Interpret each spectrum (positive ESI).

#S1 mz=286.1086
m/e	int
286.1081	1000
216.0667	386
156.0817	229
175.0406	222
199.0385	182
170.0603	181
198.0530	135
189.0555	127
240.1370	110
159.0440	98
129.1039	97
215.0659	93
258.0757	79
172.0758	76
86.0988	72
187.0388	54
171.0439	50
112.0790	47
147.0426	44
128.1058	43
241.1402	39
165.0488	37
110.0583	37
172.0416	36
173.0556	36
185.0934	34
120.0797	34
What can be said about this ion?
Formula candidates: C16H16NO4+ (63% of fragment height). Fragments with one fitting formula: 156.0817 C11H10N+, 129.1039 C6H13N2O+. RT = 2.8 min

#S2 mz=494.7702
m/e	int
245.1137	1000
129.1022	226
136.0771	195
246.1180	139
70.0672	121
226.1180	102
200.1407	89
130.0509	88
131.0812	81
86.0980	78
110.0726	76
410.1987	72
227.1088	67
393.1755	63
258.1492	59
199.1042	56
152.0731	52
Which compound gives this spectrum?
Fragments with one fitting formula: 136.0771 C8H10NO+, 131.0812 C5H11N2O2+, 130.0509 C5H8NO3+, 86.0980 C5H12N+. Commonly read as 136.0771 (tyrosine immonium), though other structures fit. RT = 2.8 min

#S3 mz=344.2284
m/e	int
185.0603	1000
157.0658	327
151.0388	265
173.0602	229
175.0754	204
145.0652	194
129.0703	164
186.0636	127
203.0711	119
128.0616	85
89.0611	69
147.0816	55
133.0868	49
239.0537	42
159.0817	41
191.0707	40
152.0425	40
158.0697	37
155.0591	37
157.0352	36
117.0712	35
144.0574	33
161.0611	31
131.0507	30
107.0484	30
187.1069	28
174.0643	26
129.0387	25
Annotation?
Ion formula C14H34NO8+; adduct and structure open. This scan alone may not settle the call. RT = 2.9 min

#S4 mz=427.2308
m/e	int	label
225.1099	1000	C10H18NaO4+
207.0998	185	C10H16NaO3+
226.1134	116
209.0789	39
261.0627	19
208.1034	17
143.1187	16
227.1145	15
147.0780	14
129.1037	10
Annotation?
Best ion formula, uncertain: C20H36NaO8+. Confidence 0.78. RT = 2.9 min

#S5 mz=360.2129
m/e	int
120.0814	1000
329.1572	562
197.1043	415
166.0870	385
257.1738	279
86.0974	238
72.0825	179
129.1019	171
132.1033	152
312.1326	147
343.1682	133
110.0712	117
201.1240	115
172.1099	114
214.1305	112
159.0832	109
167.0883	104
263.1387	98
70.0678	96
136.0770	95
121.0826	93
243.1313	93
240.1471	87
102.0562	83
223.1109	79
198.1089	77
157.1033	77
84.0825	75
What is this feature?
Formula candidates: C16H30N3O6+ (76% of fragment height). Fragments with one fitting formula: 136.0770 C8H10NO+, 132.1033 C6H14NO2+, 120.0814 C8H10N+, 102.0562 C4H8NO2+, 86.0974 C5H12N+. Commonly read as 120.0814 (phenylalanine immonium), 86.0974 (leucine or isoleucine immonium), though other structures fit. RT = 3.0 min

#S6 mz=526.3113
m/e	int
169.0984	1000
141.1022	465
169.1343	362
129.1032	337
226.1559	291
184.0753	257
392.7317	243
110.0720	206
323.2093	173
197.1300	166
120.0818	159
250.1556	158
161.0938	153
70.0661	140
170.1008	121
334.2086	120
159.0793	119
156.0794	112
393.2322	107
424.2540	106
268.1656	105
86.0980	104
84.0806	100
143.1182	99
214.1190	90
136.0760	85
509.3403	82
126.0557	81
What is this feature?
Formula candidates: C26H44N3O8+ (87% of fragment height). Fragments with one fitting formula: 120.0818 C8H10N+, 86.0980 C5H12N+, 84.0806 C5H10N+, 70.0661 C4H8N+. Commonly read as 120.0818 (phenylalanine immonium), though other structures fit. RT = 3.0 min

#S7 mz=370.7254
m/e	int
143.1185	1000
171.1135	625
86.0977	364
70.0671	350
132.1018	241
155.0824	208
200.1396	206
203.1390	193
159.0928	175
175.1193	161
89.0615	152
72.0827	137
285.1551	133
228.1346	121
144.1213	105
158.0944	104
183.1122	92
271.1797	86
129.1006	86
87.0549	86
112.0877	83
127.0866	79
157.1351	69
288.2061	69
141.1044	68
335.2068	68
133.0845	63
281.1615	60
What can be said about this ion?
Fragments with one fitting formula: 157.1351 C8H17N2O+, 87.0549 C3H7N2O+, 86.0977 C5H12N+. Commonly read as 86.0977 (leucine or isoleucine immonium), though other structures fit. RT = 3.0 min

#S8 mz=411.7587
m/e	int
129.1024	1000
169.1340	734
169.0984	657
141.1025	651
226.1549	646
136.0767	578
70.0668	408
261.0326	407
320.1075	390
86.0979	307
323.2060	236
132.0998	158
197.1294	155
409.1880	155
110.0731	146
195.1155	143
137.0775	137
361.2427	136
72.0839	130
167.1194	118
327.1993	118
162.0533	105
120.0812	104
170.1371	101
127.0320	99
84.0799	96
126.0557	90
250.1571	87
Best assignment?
Fragments with one fitting formula: 167.1194 C9H15N2O+, 120.0812 C8H10N+, 86.0979 C5H12N+, 84.0799 C5H10N+. Commonly read as 86.0979 (leucine or isoleucine immonium), though other structures fit. RT = 3.0 min

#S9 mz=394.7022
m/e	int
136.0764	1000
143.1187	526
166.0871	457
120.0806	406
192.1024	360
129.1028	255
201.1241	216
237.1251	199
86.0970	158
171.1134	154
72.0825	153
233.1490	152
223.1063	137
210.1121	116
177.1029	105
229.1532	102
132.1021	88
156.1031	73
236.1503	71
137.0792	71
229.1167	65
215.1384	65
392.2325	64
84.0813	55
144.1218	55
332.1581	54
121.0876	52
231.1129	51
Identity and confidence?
Fragments with one fitting formula: 156.1031 C8H14NO2+, 86.0970 C5H12N+, 84.0813 C5H10N+. Commonly read as 86.0970 (leucine or isoleucine immonium), though other structures fit. RT = 3.1 min

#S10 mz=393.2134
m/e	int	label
143.1183	1000	C7H15N2O+
166.0867	620	C9H12NO2+
120.0818	582	C8H10N+
136.0766	465	C8H10NO+
223.1083	257	C11H15N2O3+ (C8H14N2O2 lost)
72.0829	246
177.1026	222	C10H13N2O+
171.1140	218	C8H15N2O2+
167.0876	143
332.1624	137	C17H22N3O4+ (C2H7NO lost)
157.0955	106
86.0974	105	C5H12N+
192.1013	98
129.1041	91
236.1493	86	C10H22NO5+ (C9H7N3 lost)
229.1509	85
149.0601	79	C9H9O2+
201.1236	74	C9H17N2O3+ (C10H12N2O2 lost)
95.0856	71	C7H11+
125.0591	67	C7H9O2+
91.0560	65
144.1181	63
147.0809	54	C10H11O+
133.1036	52
127.0765	49	C7H11O2+
233.1297	49	C13H17N2O2+ (C6H12N2O3 lost)
151.0756	49	C9H11O2+
105.0705	48	C8H9+
Which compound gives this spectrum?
Ion C19H29N4O5+, likely [M+H]+ of C19H28N4O5; structure open. Class: Polypeptides. Confidence 0.87. RT = 3.1 min

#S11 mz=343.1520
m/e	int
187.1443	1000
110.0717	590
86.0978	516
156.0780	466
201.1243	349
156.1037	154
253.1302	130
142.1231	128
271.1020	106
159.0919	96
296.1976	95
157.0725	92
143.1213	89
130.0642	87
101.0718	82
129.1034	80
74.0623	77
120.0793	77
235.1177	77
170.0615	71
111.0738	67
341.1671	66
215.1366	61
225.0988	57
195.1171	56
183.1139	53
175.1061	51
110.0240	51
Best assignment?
Formula candidates: C16H19N6O3+ (79% of fragment height). Fragments with one fitting formula: 159.0919 C10H11N2+, 156.1037 C8H14NO2+, 129.1034 C6H13N2O+, 110.0240 C5H4NO2+, 101.0718 C4H9N2O+, 86.0978 C5H12N+. Commonly read as 86.0978 (leucine or isoleucine immonium), though other structures fit. RT = 3.1 min

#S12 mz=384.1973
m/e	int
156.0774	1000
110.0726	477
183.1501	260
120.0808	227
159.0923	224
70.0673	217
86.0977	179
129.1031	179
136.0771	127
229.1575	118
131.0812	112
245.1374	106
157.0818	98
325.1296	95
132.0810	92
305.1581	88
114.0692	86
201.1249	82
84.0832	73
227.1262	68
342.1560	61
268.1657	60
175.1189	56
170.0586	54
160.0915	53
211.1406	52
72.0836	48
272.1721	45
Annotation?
Fragments with one fitting formula: 136.0771 C8H10NO+, 132.0810 C9H10N+, 131.0812 C5H11N2O2+, 120.0808 C8H10N+, 86.0977 C5H12N+. Commonly read as 120.0808 (phenylalanine immonium), 86.0977 (leucine or isoleucine immonium), though other structures fit. RT = 3.1 min

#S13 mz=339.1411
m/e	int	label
339.1420	1000	precursor
110.0724	671	C5H8N3+
156.0781	391	C6H10N3O2+ (C7H9N3O3 lost)
252.1080	282	C10H14N5O3+ (C3H5NO2 lost)
321.1310	231	C13H17N6O4+ (H2O lost)
156.1032	178	C8H14NO2+ (C5H5N5O3 lost)
201.1232	154	C9H17N2O3+ (C4H2N4O2 lost)
234.0979	144	C10H12N5O2+ (C3H7NO3 lost)
70.0665	142	C4H8N+
86.0991	139
120.0821	139	C8H10N+
179.0937	124	C8H11N4O+ (C5H8N2O4 lost)
253.1267	118
235.1160	109	C6H15N6O4+ (C7H4O lost)
225.1000	107	C9H13N4O3+ (C4H6N2O2 lost)
129.1023	89	C6H13N2O+
180.0771	76	C8H10N3O2+ (C5H9N3O3 lost)
322.1356	69
207.0806	65
229.1516	64
311.1452	63	C12H19N6O4+ (CO lost)
141.1043	62
173.1277	62
167.0911	60	C6H15O5+ (C7H4N6 lost)
321.1697	55
111.0771	50
157.0780	49
119.0511	45
What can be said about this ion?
Best ion formula, uncertain: C13H19N6O5+. Confidence 0.52. RT = 3.1 min

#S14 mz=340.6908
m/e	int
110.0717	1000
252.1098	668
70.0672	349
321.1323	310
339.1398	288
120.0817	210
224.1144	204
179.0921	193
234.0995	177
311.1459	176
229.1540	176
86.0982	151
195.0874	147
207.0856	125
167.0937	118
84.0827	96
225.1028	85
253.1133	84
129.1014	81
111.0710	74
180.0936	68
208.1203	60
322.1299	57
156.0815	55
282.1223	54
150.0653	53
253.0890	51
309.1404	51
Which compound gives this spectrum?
Fragments with one fitting formula: 120.0817 C8H10N+. Commonly read as 120.0817 (phenylalanine immonium), though other structures fit. RT = 3.1 min

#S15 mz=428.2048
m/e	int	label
184.0737	1000	C5H15NO4P+
104.1078	232	C5H14NO+
428.2048	172	precursor
86.0975	120	C5H12N+
159.0922	100
136.0760	93	C8H10NO+
120.0809	71	C8H10N+
125.0009	71	C2H6O4P+
170.0612	68	C11H8NO+
185.0762	62
157.1337	58
410.1928	41	C17H33NO8P+ (H2O lost)
160.0957	33
245.1374	33
258.1100	30
129.1025	30
89.0615	29
125.0961	28
229.1524	26
132.1021	22
158.0929	22
185.1302	21
132.0816	21
215.1363	20
143.1183	19
70.0669	18
97.1002	18
246.1429	17
Best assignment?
Probably LPC 9:1;O2, C17H34NO9P, as [M+H]+. Confidence 0.73. RT = 3.1 min

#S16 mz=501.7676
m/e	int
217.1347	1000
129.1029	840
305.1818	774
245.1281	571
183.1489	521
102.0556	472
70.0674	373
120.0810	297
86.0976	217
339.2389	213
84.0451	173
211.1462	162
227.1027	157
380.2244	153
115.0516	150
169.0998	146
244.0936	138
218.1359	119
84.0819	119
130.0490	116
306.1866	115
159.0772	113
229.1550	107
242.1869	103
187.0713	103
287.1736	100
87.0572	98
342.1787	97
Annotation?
Fragments with one fitting formula: 120.0810 C8H10N+, 102.0556 C4H8NO2+, 86.0976 C5H12N+, 84.0819 C5H10N+, 84.0451 C4H6NO+. Commonly read as 120.0810 (phenylalanine immonium), 86.0976 (leucine or isoleucine immonium), 84.0451 (glutamate or glutamine fragment), though other structures fit. RT = 3.2 min

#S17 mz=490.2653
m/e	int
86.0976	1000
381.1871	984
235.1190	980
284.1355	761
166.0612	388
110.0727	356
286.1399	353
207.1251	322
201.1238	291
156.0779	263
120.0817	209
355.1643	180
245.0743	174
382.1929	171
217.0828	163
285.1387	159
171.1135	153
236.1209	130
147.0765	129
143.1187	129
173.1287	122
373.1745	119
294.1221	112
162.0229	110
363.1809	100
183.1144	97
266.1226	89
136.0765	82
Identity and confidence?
Fragments with one fitting formula: 147.0765 C5H11N2O3+, 120.0817 C8H10N+, 86.0976 C5H12N+. Commonly read as 120.0817 (phenylalanine immonium), 86.0976 (leucine or isoleucine immonium), though other structures fit. RT = 3.2 min

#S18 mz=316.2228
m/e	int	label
188.0713	1000
86.0977	588	C5H12N+
159.0926	553	C10H11N2+ (C5H19NO4 lost)
146.0604	322	C9H8NO+ (C6H22N2O3 lost)
132.1025	224	C6H14NO2+ (C9H16N2O2 lost)
157.1344	195	C8H17N2O+ (C7H13NO3 lost)
132.0806	178	C9H10N+ (C6H20N2O4 lost)
144.0812	163	C10H10N+ (C5H20N2O4 lost)
170.0605	132	C11H8NO+ (C4H22N2O3 lost)
203.1396	114	C9H19N2O3+ (C6H11NO lost)
130.0643	99	C9H8N+ (C6H22N2O4 lost)
189.0746	90
205.0956	81
149.0611	63	C9H9O2+ (C6H21N3O2 lost)
87.1027	44
160.0925	37
185.1272	33
301.1545	33
229.0116	30
120.0814	29
189.0168	29
206.1000	27
133.1072	27
147.0622	27
133.0880	26
117.0597	25
227.1600	25
141.0987	23
Identity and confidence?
Ion C15H30N3O4+, likely [M+H]+ of C15H29N3O4; structure open. Confidence 0.95. RT = 3.2 min.
Structure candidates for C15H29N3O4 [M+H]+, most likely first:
Leu-Ala-Leu, CC(C)CC(N)C(=O)NC(C)C(=O)NC(CC(C)C)C(=O)O (0.13)
Leu-Ala-Ile, CCC(C)C(NC(=O)C(C)NC(=O)C(N)CC(C)C)C(=O)O (0.04)
Ile-Ala-Leu, CCC(C)C(N)C(=O)NC(C)C(=O)NC(CC(C)C)C(=O)O (0.04)
Ile-Ala-Ile, CCC(C)C(N)C(=O)NC(C)C(=O)NC(C(=O)O)C(C)CC (0.03)
something else (0.76)

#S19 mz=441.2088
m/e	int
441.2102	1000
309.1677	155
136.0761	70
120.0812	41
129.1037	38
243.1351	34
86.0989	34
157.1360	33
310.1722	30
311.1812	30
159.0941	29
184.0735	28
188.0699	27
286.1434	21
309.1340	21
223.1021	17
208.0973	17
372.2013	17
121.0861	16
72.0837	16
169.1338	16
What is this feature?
Mass differences fit C5H8O4 to 309.1677. Fragments with one fitting formula: 129.1037 C6H13N2O+, 120.0812 C8H10N+. Commonly read as 120.0812 (phenylalanine immonium), though other structures fit. RT = 3.2 min

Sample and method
Source given for the study: food metagenome
Instrument: maXis
Preparation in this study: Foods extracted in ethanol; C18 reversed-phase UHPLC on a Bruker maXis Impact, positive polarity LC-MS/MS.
Dose: 10x dilution
Method: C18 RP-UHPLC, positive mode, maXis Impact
Material: food
Extract: ethanol
Data set: FOOD Project - Plate 1
